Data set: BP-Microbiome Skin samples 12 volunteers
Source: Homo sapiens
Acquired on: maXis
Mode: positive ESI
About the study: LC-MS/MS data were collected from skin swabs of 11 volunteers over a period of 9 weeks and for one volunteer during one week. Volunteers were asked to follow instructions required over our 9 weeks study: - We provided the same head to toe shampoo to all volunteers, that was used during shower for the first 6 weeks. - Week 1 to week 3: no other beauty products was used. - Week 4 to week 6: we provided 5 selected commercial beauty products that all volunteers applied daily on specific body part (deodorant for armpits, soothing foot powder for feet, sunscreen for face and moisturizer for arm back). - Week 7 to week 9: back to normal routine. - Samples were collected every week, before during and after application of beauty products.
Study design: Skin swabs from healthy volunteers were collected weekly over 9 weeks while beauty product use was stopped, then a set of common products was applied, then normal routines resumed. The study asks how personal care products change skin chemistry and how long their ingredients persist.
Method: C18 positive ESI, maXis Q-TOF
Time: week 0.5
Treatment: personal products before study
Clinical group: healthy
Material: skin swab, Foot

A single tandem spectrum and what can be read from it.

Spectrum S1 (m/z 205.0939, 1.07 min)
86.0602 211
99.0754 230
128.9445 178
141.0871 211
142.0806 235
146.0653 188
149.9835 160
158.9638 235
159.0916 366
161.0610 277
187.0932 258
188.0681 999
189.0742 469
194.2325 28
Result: Precursor loses NH3 to 188.0681. Low-mass fragments fit 86.0602 C4H8NO+.
